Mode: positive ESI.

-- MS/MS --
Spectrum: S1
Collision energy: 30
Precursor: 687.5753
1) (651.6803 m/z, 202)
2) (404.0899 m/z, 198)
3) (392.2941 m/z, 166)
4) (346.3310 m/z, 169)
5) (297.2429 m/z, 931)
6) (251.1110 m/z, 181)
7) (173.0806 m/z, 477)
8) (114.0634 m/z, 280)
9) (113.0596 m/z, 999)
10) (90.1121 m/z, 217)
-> Small ions: 173.0806 C8H13O4+, 113.0596 C6H9O2+. The spectrum may be mixed. RT = 14.4 min

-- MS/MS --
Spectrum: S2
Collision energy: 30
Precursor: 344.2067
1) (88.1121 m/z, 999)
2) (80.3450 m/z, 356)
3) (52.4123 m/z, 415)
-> Tentative composition C17H30NO6+. This ion alone may not settle the call. Estimated probability 0.82. The spectrum may be mixed. RT = 14.4 min.
Fragment ions: 88.1121 = C5H14N+

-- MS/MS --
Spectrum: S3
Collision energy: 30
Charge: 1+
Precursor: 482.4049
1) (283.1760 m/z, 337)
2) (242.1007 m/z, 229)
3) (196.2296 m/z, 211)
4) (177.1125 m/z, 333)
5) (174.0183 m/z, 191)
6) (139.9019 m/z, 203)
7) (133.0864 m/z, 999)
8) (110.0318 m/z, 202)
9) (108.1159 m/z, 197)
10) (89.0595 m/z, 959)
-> Tentatively CCCCCCCCCCCCCOCCOCCOCCOCCOCCOCCO or a related isomer (C25H52O7, [M+NH4]+). Estimated probability 0.51. RT = 14.4 min.
Possible structures for C25H52O7 [M+NH4]+ (probability): CCCCCCCCCCCCCOCCOCCOCCOCCOCCOCCO: 0.43 | none of these: 0.57

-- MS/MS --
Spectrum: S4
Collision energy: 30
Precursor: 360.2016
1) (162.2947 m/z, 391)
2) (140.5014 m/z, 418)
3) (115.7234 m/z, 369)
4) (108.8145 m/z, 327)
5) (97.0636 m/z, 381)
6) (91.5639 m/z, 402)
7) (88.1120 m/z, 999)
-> The ion is C17H30NO7+. This ion alone may not settle the call. Some main peaks are unassigned, so the spectrum may be mixed. The spectrum may be mixed. RT = 14.4 min

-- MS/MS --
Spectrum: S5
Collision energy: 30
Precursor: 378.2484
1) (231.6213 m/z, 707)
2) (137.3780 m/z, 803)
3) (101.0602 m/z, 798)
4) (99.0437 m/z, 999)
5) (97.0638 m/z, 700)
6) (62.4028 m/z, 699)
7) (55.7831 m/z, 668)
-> The ion is C18H36NO7+. Some main peaks are unassigned, so the spectrum may be mixed. The spectrum may be mixed. RT = 14.4 min

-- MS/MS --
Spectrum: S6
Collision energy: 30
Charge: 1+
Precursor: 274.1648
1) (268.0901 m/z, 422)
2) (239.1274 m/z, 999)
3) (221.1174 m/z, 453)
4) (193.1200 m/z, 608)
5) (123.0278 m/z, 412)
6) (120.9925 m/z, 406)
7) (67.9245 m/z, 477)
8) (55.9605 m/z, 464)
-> The ion is C13H24NO5+. A better scan would help confirm this. Estimated probability 0.94. The spectrum may be mixed. RT = 14.4 min.
Fragment ions: 123.0278 = C3H7O5+ | 221.1174 = C13H17O3+ (2 H2O + NH3 lost) | 239.1274 = C13H19O4+ (H2O + NH3 lost)

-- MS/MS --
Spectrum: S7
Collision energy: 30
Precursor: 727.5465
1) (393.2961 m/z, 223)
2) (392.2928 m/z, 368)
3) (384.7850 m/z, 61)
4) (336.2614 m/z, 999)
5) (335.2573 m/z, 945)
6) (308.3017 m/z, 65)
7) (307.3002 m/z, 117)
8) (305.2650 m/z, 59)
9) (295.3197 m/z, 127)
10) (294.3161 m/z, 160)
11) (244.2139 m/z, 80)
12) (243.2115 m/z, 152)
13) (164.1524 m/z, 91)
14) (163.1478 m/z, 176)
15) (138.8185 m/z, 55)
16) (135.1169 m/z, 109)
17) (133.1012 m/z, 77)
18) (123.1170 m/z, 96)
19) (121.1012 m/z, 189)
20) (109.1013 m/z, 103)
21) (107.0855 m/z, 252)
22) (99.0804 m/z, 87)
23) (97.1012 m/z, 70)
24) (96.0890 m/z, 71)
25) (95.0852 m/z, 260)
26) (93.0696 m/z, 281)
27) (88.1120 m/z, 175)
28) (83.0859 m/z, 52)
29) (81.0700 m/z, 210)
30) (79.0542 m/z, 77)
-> Tentative composition C41H77NO7P+. Class: Glycerophospholipids. The selected precursor is its M+1 isotope peak. Estimated probability 0.86. RT = 14.4 min

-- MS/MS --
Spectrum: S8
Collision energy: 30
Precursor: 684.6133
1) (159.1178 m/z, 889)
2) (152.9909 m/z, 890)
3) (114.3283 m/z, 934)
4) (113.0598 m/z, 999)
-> Tentative composition C41H82NO6+. The spectrum may be mixed. RT = 14.4 min

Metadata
Organism: Caenorhabditis elegans
MS platform: Thermo Orbitrap ID-X Tribrid
Material: whole worms (day 1 adults)
Genotype: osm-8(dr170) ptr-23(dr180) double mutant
Method: positive mode lipidomics, C18
Time: day 1 adult
Medium: NGM plates with OP50, 51 mM NaCl
Run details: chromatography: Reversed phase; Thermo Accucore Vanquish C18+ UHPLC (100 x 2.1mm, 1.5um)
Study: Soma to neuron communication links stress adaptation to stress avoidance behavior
